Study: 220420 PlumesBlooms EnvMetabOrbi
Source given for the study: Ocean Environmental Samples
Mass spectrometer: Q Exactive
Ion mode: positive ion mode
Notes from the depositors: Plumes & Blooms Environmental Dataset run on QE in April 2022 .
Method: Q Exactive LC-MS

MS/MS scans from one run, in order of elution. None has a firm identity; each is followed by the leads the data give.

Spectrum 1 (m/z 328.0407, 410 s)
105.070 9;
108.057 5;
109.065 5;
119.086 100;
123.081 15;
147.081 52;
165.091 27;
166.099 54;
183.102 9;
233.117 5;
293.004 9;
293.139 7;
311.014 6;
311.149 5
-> Low-mass fragments fit 123.081 C8H11O+, 119.086 C9H11+, 105.070 C8H9+. Candidate ion formulas, none certain: C14H15ClNO4S+ 0.40.

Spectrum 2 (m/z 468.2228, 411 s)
327.160 44 <C20H23O4+>;
337.143 36 <C21H21O4+>;
355.154 57 <C21H23O5+>;
373.165 52 <C21H25O6+>;
383.148 36 <C22H23O6+>;
387.180 55 <C22H27O6+>;
391.176 37 <C21H27O7+>;
401.157 66;
405.193 46;
415.165 49;
415.221 46 <C20H33NO8+•>;
419.171 45 <C22H27O8+>;
433.183 100;
451.198 67 <C23H31O9+>
-> The ion is C23H34NO9+.

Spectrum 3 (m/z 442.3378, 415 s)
115.075 12 <C6H11O2+>;
117.091 100 <C6H13O2+>;
175.133 39 <C9H19O3+>;
233.175 15 <C12H25O4+>;
251.186 7 <C12H27O5+>;
329.139 6;
347.149 7;
375.144 7;
379.176 5;
389.159 5;
393.151 8;
407.170 9;
407.210 5;
425.311 14 <C21H45O8+>
-> [M+NH4]+ of C21H44O8; probably PPG (7), CC(O)COC(C)COC(C)COC(C)COC(C)COC(C)COC(C)CO or a near isomer. A better scan would help confirm this.

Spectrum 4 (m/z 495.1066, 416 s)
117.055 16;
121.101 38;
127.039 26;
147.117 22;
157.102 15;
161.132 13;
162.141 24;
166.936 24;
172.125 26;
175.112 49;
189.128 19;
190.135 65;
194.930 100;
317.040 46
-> Low-mass fragments fit 161.132 C12H17+, 157.102 C12H13+, 147.117 C11H15+, 127.039 C6H7O3+, 121.101 C9H13+, 117.055 C5H9O3+.

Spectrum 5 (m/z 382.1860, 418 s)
95.086 32 <C7H11+>;
276.160 26 <C16H22NO3+>;
287.128 37 <C17H19O4+>;
287.164 33 <C18H23O3+>;
301.180 45;
315.159 27;
319.154 45 <C18H23O5+>;
319.191 29;
329.175 62;
333.134 31 <C18H21O6+>;
347.149 69 <C19H23O6+>;
347.186 100;
365.160 80 <C19H25O7+>;
365.197 51
-> The ion is C19H28NO7+.

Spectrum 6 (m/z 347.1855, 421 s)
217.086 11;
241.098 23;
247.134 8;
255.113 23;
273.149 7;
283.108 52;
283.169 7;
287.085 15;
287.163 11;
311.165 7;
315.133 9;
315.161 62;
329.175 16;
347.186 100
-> The ion is C20H27O5+.

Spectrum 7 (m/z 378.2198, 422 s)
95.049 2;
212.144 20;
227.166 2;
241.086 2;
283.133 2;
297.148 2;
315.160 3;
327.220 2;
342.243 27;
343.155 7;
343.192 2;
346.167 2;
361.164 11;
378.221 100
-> Losses from the precursor: HCl to 342.243. Low-mass fragments fit 95.049 C6H7O+.

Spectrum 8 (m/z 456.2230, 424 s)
131.070 86 <C6H11O3+>;
267.106 56;
301.144 50;
315.159 52 <C19H23O4+>;
343.154 73 <C20H23O5+>;
361.165 76 <C20H25O6+>;
371.149 57 <C21H23O6+>;
375.180 56 <C21H27O6+>;
389.159 90 <C21H25O7+>;
393.195 52;
403.169 60;
407.174 70;
421.184 100;
439.199 54
-> The ion is C22H34NO9+.

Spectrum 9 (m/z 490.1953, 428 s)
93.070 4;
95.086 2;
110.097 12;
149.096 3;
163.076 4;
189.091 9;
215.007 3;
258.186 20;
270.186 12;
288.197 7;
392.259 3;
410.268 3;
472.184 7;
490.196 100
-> Low-mass fragments fit 149.096 C10H13O+, 110.097 C7H12N+, 95.086 C7H11+, 93.070 C7H9+. Candidate ion formulas, none certain: C25H29N3NaO6+ 0.27; C26H37BrNO3+ 0.21; C22H33KN3O7+ 0.20.

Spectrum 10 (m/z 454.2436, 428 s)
299.128 46;
341.175 64 <C21H25O4+>;
359.149 71 <C20H23O6+>;
359.187 46 <C21H27O5+>;
369.172 46;
373.201 52 <C22H29O5+>;
387.142 56;
387.182 73 <C22H27O6+>;
391.173 55;
401.197 67 <C23H29O6+>;
405.148 59;
419.168 75;
419.217 100;
437.172 52
-> Ion C23H36NO8+, likely [M+NH4]+ of C23H32O8; structure open.

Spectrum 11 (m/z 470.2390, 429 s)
109.065 49 <C7H9O+>;
173.096 49 <C12H13O+>;
315.159 52;
325.143 49 <C20H21O4+>;
329.175 50 <C20H25O4+>;
343.154 58 <C20H23O5+>;
357.170 85 <C21H25O5+>;
375.143 55;
375.182 61;
385.164 53;
403.179 82;
417.188 74;
421.193 71;
435.207 100
-> Ion C23H36NO9+, likely [M+NH4]+ of C23H32O9; structure open.

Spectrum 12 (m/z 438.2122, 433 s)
113.060 28 <C6H9O2+>;
144.988 100;
145.991 43;
325.144 24 <C20H21O4+>;
343.154 36 <C20H23O5+>;
357.169 30 <C21H25O5+>;
371.149 29 <C21H23O6+>;
375.181 37 <C21H27O6+>;
385.158 22;
385.207 27;
389.158 34;
403.175 63 <C22H27O7+>;
403.214 33;
421.184 54
-> Ion C22H32NO8+, likely [M+NH4]+ of C22H28O8; structure open.

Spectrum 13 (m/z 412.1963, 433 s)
299.164 98 <C19H23O3+>;
303.159 40 <C18H23O4+>;
317.138 65 <C18H21O5+>;
317.175 43 <C19H25O4+>;
327.159 71;
331.154 47 <C19H23O5+>;
345.133 43 <C19H21O6+>;
345.170 58;
349.165 52 <C19H25O6+>;
359.186 66;
363.144 61 <C19H23O7+>;
377.159 100;
377.198 77;
395.169 56
-> Ion C20H30NO8+, likely [M+NH4]+ of C20H26O8; structure open.

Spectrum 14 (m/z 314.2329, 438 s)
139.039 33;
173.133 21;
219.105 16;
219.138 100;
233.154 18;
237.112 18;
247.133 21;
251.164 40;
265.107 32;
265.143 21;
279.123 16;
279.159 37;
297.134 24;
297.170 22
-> Ion C17H32NO4+, likely [M+NH4]+ of C17H28O4; structure open. Much of the strong signal is not assigned to this ion.

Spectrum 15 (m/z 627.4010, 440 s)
107.086 5 <C8H11+>;
114.092 5 <C6H12NO+>;
136.112 17 <C9H14N+>;
162.128 9 <C11H16N+>;
198.149 5 <C11H20NO2+>;
256.170 10 <C17H22NO+>;
274.180 80 <C17H24NO2+>;
292.227 8 <C18H30NO2+>;
310.238 10 <C18H32NO3+>;
336.217 5 <C19H30NO4+>;
354.227 4;
583.411 17 <C35H55N2O5+>;
609.389 3;
627.401 100 <C36H55N2O7+ (precursor)>
-> Ion C36H55N2O7+, likely [M+H]+ of C36H54N2O7; structure open.
